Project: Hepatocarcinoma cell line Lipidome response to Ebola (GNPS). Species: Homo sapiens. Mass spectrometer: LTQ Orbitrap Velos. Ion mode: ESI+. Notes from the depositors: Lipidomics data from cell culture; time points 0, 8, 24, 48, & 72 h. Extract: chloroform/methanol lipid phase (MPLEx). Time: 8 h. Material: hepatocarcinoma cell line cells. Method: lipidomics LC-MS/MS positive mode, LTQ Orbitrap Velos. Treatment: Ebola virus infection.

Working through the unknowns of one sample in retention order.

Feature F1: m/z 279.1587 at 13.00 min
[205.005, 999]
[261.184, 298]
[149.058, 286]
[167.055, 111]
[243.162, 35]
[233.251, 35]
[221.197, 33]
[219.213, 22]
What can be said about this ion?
Ion formula C16H23O4+; adduct and structure open. This scan alone may not settle the call. Much of the strong signal is not assigned to this ion.

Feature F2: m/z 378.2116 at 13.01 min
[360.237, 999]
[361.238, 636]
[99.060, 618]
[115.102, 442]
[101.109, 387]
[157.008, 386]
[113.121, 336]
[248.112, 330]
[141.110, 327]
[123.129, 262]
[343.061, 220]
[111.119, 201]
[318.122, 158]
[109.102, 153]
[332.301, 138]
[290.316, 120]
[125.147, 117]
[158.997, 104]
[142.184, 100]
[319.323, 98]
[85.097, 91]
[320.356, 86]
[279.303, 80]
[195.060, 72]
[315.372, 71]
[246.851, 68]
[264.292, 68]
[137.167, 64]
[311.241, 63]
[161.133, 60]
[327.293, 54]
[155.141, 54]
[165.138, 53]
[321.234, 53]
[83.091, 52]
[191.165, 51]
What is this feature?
By mass alone: 161.133 C12H17+, 109.102 C8H13+. No confident formula. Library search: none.

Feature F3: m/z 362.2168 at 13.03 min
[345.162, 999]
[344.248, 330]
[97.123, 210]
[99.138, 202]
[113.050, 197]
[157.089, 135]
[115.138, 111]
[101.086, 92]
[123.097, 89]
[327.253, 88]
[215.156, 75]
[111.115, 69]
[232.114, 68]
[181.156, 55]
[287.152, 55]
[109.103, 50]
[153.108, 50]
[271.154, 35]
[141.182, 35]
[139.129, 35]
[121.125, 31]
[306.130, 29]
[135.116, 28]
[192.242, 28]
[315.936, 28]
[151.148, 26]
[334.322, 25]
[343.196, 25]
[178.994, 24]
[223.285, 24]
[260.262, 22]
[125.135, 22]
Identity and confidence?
Ion formula C17H32NO7+; adduct and structure open. This scan alone may not settle the call. Much of the strong signal is not assigned to this ion.

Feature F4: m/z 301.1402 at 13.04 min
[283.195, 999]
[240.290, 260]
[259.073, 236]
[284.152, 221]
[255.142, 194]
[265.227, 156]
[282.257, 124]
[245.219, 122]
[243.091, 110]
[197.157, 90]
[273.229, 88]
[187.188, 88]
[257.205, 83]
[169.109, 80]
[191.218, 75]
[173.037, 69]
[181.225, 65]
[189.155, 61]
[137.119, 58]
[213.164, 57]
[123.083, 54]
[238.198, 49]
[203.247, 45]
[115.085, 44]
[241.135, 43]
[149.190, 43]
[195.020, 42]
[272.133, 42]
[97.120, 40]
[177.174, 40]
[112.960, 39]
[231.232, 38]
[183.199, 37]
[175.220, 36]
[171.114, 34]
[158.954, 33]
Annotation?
Ion formula probably C16H22NaO4+. Another ion of the same compound would help confirm this. Much of the strong signal is not assigned to this ion.

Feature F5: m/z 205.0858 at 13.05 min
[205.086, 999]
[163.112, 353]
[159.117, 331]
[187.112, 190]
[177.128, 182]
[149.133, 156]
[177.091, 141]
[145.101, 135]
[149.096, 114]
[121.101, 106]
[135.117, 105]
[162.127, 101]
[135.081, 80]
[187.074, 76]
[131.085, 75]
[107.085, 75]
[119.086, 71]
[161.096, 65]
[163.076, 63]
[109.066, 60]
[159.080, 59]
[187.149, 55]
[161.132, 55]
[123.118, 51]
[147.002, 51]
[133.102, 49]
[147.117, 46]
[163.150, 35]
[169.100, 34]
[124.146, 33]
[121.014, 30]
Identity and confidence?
Ion formula probably C12H13O3+. This scan alone may not settle the call.

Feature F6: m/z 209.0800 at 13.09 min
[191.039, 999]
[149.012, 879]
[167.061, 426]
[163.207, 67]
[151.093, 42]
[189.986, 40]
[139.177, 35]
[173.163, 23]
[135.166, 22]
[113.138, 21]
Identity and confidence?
Reads as siloxane background ion. This scan alone may not settle the call. Confidence 0.93.

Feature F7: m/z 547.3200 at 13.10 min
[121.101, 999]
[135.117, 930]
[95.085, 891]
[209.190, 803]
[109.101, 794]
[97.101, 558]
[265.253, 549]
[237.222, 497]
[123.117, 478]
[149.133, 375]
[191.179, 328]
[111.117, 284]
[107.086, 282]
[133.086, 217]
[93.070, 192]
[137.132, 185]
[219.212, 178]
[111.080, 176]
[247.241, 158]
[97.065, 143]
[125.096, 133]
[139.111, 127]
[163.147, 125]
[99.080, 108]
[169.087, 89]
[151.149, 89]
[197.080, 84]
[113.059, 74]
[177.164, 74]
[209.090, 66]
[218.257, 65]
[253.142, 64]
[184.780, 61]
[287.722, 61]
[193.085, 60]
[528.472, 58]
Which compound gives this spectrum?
By mass alone: 169.087 C9H13O3+, 151.149 C11H19+, 149.133 C11H17+, 137.132 C10H17+, 135.117 C10H15+, 133.086 C6H13O3+, 125.096 C8H13O+, 123.117 C9H15+, 121.101 C9H13+, 111.117 C8H15+, 111.080 C7H11O+, 109.101 C8H13+, 107.086 C8H11+, 99.080 C6H11O+, 97.101 C7H13+, 97.065 C6H9O+, 95.085 C7H11+, 93.070 C7H9+. Formula candidates: C38H43O3+ 0.43; C30H47N2O5S+ 0.18. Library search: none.

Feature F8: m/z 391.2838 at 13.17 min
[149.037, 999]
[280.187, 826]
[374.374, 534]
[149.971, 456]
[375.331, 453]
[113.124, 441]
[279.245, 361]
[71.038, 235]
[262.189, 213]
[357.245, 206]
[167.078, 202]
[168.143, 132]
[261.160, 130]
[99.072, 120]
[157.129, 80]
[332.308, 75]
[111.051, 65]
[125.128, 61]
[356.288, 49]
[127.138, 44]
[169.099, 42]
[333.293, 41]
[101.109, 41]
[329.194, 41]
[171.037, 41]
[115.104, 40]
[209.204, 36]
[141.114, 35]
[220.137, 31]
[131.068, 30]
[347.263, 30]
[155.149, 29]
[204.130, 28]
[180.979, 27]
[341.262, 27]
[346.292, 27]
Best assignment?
Ion formula probably C24H39O4+. This scan alone may not settle the call. Much of the strong signal is not assigned to this ion.

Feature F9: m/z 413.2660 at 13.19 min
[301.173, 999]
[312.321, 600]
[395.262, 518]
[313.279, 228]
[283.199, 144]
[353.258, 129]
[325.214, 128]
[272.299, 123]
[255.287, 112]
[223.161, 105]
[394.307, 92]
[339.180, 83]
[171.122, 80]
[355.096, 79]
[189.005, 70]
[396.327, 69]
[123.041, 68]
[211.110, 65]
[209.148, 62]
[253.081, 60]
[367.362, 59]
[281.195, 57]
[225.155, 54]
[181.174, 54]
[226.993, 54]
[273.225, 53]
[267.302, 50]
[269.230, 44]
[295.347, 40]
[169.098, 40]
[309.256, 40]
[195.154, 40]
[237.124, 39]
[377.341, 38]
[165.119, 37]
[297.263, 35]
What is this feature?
Ion formula probably C24H38NaO4+. This scan alone may not settle the call. Much of the strong signal is not assigned to this ion.

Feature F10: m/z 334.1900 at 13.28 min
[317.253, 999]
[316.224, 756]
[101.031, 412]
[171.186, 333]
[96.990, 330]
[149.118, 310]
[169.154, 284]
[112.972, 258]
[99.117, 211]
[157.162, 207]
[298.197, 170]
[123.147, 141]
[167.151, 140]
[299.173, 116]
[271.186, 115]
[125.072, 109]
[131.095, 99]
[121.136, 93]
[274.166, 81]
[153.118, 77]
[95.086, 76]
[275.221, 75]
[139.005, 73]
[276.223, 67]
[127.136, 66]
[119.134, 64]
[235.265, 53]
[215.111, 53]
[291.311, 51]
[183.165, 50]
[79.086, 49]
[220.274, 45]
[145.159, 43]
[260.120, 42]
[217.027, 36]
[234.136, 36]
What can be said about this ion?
By mass alone: 171.186 C10H23N2+, 149.118 C7H17O3+, 99.117 C7H15+, 95.086 C7H11+. No confident formula. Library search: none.

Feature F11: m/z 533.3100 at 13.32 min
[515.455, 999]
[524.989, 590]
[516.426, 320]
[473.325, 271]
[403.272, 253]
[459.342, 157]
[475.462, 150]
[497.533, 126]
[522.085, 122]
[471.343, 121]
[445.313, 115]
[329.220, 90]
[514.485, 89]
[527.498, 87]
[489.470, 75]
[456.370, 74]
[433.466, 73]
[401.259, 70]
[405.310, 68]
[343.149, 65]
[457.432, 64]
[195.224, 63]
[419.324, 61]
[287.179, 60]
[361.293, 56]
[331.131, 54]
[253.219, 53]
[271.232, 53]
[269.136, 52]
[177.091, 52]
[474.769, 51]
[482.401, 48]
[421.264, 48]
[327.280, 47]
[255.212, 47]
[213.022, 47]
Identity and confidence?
Ion formula probably C30H45O8+. This scan alone may not settle the call. Much of the strong signal is not assigned to this ion.

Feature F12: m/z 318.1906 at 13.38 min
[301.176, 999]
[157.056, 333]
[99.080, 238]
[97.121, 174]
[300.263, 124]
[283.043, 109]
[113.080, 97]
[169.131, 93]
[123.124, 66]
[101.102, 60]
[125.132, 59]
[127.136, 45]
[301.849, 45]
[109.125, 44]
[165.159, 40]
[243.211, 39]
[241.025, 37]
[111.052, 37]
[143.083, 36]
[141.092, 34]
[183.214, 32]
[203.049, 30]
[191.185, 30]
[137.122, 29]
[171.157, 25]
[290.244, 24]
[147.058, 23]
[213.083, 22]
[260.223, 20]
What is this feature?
Ion formula C15H28NO6+; adduct and structure open. This scan alone may not settle the call. Much of the strong signal is not assigned to this ion.

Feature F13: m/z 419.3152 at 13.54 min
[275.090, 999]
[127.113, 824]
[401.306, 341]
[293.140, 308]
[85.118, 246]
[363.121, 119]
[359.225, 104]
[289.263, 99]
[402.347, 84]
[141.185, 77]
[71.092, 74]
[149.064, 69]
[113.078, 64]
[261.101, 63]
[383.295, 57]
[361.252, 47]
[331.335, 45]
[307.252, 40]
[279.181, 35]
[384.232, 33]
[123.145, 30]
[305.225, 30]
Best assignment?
Ion formula probably C26H43O4+. Much of the strong signal is not assigned to this ion.

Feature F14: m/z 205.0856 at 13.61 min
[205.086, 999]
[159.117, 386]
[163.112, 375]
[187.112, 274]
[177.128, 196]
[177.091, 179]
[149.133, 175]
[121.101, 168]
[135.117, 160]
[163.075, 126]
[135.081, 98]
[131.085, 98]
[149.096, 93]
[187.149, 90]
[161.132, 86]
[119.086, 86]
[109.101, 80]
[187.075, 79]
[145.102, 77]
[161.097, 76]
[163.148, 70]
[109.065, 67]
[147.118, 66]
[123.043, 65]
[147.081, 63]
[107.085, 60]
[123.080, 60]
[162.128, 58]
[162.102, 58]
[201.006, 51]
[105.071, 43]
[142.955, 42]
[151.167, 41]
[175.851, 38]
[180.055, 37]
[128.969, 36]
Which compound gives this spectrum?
Ion formula probably C12H13O3+. This scan alone may not settle the call.

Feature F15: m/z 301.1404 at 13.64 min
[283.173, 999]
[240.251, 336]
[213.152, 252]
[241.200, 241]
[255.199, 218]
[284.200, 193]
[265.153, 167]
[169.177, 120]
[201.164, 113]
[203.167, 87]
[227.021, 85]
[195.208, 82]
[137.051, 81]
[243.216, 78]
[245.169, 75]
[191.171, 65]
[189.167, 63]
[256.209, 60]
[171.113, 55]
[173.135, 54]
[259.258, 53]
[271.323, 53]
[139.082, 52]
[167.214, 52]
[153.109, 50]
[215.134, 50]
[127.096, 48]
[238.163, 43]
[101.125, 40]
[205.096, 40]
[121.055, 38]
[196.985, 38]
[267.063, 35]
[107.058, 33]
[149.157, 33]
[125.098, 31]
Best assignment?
Ion formula probably C16H22NaO4+. This scan alone may not settle the call. Much of the strong signal is not assigned to this ion.

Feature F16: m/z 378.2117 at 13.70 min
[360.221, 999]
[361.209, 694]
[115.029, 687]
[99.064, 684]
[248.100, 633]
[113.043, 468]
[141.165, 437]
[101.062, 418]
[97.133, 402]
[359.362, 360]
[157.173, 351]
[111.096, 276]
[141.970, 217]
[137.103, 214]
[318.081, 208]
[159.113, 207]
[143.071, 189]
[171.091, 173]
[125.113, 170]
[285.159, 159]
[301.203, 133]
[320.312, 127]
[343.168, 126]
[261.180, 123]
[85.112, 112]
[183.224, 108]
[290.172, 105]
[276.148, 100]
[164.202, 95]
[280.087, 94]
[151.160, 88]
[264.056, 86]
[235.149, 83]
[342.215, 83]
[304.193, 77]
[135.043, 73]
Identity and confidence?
By mass alone: 171.091 C11H11N2+, 143.071 C7H11O3+. No confident formula. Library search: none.
